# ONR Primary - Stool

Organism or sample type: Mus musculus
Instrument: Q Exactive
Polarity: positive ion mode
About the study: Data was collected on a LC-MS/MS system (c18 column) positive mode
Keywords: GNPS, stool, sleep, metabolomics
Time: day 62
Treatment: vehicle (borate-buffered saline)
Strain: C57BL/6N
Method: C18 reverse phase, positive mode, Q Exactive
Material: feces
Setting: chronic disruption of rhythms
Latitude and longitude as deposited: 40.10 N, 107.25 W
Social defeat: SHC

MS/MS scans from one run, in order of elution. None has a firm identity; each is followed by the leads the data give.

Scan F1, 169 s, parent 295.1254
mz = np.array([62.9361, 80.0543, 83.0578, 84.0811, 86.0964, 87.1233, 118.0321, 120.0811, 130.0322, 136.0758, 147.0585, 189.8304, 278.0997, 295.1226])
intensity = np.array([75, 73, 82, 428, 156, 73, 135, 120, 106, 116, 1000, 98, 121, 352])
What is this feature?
Losses from the precursor: NH3 to 278.0997. Fragment formulas: 147.0585 C5H11N2OS+, 84.0811 C5H10N+. Likely Alethine, NCCC(=O)NCCSSCCNC(=O)CCN (C10H22N4O2S2, [M+H]+). Class: Carboxylic acids and derivatives.
Candidates for C10H22N4O2S2 [M+H]+, with the chance of each: Alethine, NCCC(=O)NCCSSCCNC(=O)CCN, p=0.71; other, p=0.29

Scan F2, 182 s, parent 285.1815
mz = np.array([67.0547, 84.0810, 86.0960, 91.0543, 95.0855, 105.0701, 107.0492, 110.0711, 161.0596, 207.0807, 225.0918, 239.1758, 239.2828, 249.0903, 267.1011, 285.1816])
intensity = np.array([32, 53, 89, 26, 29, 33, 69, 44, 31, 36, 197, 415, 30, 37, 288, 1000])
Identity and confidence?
Losses from the precursor: CH2O2 to 239.1758. Small ions: 107.0492 C7H7O+, 86.0960 C5H12N+, 84.0810 C5H10N+.

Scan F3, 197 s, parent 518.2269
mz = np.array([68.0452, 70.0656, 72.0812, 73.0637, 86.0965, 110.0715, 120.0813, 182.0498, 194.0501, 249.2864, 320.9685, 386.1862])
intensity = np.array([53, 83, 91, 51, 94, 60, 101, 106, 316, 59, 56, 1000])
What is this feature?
Losses from the precursor: C5H8O4 to 386.1862. Small ions: 120.0813 C8H10N+, 86.0965 C5H12N+, 72.0812 C4H10N+.

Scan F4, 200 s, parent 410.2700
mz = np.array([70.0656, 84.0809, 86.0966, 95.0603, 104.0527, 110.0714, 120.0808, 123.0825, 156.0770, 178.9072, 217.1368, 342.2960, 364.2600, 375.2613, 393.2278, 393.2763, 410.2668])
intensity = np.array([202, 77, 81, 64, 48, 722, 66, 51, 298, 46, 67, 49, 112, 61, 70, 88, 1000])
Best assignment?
Small ions: 156.0770 C6H10N3O2+, 110.0714 C5H8N3+, 70.0656 C4H8N+.

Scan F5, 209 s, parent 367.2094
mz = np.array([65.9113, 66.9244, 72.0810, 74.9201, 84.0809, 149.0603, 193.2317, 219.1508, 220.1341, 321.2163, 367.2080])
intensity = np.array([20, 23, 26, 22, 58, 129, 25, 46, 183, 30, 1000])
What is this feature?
Small ions: 84.0809 C5H10N+, 72.0810 C4H10N+.

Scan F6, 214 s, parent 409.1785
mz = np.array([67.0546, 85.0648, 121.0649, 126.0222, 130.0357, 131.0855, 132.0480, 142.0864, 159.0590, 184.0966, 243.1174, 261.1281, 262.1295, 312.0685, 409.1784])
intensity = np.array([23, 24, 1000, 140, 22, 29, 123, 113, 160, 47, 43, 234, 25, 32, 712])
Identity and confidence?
Ranked ion formulas (unconfirmed): C20H29N2O5S+ (86% of fragment height). Top candidate: [M+H]+ of C20H28N2O5S. If C20H29N2O5S+: main product ions: 261.1281 C19H17O+, 121.0649 C8H9O+.

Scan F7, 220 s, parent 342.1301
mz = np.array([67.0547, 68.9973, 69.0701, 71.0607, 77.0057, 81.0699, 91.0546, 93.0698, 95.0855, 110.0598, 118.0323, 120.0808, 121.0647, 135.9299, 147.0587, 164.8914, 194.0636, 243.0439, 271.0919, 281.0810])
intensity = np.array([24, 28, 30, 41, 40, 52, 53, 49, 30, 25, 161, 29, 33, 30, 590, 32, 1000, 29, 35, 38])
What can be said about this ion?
Small ions: 91.0546 C7H7+, 81.0699 C6H9+. Ranked ion formulas (unconfirmed): C15H24N3O2S2+ (83% of fragment height).

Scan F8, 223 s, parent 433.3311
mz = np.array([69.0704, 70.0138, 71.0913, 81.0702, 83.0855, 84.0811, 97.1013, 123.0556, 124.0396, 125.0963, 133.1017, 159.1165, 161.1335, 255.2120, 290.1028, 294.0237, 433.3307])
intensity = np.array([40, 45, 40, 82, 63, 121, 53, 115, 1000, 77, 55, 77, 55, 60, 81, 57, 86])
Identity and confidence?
Small ions: 124.0396 C6H6NO2+, 123.0556 C6H7N2O+, 84.0811 C5H10N+.

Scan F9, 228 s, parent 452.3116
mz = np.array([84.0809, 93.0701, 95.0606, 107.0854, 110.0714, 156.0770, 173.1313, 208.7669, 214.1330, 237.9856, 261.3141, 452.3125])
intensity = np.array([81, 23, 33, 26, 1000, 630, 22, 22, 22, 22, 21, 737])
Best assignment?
Composition C24H42N3O5+; not identified further. This scan alone may not settle the call.

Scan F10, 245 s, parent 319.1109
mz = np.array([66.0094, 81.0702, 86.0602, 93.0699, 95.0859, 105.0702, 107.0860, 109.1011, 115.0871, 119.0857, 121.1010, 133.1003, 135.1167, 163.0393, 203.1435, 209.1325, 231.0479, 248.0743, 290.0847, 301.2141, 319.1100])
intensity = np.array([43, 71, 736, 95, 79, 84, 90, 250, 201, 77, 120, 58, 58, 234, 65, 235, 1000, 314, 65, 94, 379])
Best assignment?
Ranked ion formulas (unconfirmed): C16H19N2O3S+ (87% of fragment height); C10H20N2NaO8+ (84% of fragment height). Top candidate: [M+H]+ of C16H18N2O3S. If C16H19N2O3S+: peaks explained: 231.0479 C13H11O2S+, 86.0602 C4H8NO+.

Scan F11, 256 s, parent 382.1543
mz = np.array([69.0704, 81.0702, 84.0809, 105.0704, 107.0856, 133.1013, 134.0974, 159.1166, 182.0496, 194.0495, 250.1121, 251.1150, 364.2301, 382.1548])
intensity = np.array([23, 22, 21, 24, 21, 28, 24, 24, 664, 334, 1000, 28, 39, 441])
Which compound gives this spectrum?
Losses from the precursor: C5H8O4 to 250.1121. Fragment formulas: 250.1121 C11H16N5S+, 194.0495 C7H8N5S+, 182.0496 C6H8N5S+. Likely CSc1nc(NCC=C(C)C)c2ncn(C3OC(CO)C(O)C3O)c2n1 (C16H23N5O4S, [M+H]+). Class: Purine nucleosides.
Candidates for C16H23N5O4S [M+H]+, with the chance of each: CSc1nc(NCC=C(C)C)c2ncn(C3OC(CO)C(O)C3O)c2n1, p=0.74; other, p=0.26

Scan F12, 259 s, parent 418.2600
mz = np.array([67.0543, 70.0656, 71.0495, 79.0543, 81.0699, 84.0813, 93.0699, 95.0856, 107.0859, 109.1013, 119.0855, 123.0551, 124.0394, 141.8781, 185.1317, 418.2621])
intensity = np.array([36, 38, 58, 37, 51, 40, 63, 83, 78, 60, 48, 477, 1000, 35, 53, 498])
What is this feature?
Small ions: 124.0394 C6H6NO2+, 123.0551 C6H7N2O+, 95.0856 C7H11+.

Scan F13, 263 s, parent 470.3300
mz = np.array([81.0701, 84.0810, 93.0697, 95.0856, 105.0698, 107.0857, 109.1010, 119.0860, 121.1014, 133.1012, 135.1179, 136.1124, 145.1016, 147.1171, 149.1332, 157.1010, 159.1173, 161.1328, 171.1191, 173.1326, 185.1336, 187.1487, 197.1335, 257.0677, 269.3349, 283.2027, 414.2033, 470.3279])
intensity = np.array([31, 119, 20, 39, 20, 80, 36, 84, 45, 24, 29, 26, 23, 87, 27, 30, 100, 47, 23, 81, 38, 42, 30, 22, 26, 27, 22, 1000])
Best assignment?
Small ions: 159.1173 C12H15+, 147.1171 C11H15+, 84.0810 C5H10N+.

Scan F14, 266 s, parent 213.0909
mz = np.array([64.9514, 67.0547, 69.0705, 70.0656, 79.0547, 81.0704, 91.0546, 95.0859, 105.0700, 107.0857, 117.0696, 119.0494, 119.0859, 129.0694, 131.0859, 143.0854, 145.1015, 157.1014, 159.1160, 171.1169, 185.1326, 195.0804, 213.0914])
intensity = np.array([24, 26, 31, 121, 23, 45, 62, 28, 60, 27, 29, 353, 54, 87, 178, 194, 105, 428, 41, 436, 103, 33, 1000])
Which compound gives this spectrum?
Small ions: 157.1014 C12H13+, 143.0854 C11H11+, 131.0859 C10H11+.

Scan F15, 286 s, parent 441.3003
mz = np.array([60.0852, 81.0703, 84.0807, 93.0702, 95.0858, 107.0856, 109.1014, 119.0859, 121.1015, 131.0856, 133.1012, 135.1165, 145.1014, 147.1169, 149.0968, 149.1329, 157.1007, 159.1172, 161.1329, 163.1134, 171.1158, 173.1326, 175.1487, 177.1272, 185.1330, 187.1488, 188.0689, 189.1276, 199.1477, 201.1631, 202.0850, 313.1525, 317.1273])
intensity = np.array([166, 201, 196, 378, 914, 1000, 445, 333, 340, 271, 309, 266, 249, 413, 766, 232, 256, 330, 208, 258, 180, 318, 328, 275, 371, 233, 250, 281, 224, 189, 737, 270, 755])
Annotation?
Small ions: 149.0968 C10H13O+, 107.0856 C8H11+, 95.0858 C7H11+.

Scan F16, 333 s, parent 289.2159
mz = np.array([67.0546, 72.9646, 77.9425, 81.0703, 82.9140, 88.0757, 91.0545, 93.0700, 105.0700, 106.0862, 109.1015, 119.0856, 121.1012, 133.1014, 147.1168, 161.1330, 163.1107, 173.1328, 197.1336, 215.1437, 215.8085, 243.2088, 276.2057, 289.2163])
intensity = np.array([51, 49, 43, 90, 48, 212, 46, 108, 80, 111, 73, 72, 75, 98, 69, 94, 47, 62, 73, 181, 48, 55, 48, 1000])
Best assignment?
Fragments: 215.1437 C15H19O+, 161.1330 C12H17+, 133.1014 C10H13+, 105.0700 C8H9+, 93.0700 C7H9+, 81.0703 C6H9+. Composition C19H29O2+; not identified further.
Candidates for C19H28O2 [M+H]+, with the chance of each: CC12CCCC1C1CCC3CCC(=O)CC3(C)C1C(=O)C2, p=0.08; androstanedione, CC12CCC3C(CCC4CC(=O)CCC43C)C1CCC2=O, p=0.06; CC12CC(=O)C3C(CCC4CCCCC43C)C1CCC2=O, p=0.05; other, p=0.81
